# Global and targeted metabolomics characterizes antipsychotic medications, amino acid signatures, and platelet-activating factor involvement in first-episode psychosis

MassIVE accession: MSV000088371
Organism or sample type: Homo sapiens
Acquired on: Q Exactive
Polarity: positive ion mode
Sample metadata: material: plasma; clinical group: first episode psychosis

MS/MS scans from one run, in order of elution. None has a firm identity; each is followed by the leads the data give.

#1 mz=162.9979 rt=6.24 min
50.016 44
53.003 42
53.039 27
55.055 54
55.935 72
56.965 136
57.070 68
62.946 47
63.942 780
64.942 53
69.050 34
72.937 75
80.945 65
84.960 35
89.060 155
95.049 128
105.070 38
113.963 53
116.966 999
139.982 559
Likely inorganic or metal-containing ion.

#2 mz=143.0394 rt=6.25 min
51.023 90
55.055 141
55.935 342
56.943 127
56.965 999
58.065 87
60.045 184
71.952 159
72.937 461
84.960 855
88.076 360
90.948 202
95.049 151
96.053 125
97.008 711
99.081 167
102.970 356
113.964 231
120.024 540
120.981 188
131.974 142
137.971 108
Small ions: 95.049 C6H7O+, 51.023 C4H3+.

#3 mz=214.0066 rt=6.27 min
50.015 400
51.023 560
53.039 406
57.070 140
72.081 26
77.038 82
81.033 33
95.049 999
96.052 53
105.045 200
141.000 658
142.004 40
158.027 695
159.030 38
Unassigned.

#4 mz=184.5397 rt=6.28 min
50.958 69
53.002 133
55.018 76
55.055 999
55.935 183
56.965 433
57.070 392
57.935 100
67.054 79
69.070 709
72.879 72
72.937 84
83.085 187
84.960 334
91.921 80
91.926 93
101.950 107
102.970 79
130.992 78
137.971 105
Unassigned.

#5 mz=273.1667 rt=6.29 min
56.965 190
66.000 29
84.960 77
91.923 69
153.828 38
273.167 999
The ion is C12H26NaO5+. This ion alone may not settle the call.

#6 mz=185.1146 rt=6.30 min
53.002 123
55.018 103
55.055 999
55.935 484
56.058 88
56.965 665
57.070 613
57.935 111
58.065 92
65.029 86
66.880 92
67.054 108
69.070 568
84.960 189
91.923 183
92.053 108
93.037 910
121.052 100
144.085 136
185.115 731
Best ion formula, uncertain: C8H18NaO3+. A better scan would help confirm this.

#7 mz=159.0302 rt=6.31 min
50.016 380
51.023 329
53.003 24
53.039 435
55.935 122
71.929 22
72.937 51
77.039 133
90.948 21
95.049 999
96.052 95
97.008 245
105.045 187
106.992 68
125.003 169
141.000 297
The ion is C6H8NO2S+. The selected precursor is its M+1 isotope peak.

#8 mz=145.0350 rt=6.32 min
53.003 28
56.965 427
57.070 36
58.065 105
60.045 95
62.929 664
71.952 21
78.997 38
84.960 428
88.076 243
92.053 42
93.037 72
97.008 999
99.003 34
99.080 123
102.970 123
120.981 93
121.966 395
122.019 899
Not annotated.

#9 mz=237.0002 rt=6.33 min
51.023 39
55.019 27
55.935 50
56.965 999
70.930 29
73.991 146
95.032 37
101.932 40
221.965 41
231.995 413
Probably not a sample metabolite as such: calcium adduct ion, CaC8H9N2O2S+.

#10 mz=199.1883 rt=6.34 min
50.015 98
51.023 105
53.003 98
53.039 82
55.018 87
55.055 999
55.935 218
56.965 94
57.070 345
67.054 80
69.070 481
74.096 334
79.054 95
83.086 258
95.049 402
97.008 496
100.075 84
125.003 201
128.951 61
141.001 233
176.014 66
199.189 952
Small ions: 74.096 C4H12N+.

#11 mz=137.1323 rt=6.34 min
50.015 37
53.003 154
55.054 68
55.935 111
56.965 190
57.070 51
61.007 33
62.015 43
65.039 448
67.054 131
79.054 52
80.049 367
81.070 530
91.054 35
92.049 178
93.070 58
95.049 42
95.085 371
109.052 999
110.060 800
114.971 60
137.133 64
The ion is C10H17+. Much of the strong signal is not assigned to this ion.

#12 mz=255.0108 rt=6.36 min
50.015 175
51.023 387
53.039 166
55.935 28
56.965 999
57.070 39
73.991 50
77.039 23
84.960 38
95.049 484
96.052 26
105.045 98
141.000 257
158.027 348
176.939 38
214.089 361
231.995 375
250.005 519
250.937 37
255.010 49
Small ions: 53.039 C4H5+, 51.023 C4H3+.

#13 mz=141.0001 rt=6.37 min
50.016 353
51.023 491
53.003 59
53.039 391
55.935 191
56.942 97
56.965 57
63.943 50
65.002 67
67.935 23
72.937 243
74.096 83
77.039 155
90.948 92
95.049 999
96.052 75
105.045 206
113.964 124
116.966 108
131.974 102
The ion is C6H5O2S+. Possibly formed in the source. Much of the strong signal is not assigned to this ion.

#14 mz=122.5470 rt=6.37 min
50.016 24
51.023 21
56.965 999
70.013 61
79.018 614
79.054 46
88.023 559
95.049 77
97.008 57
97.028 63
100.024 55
Unassigned.

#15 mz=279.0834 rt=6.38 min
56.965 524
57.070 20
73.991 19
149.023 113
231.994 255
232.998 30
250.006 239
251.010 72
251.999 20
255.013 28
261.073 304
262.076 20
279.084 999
Probably not a sample metabolite as such: calcium adduct ion, CaC12H19N2OS+.
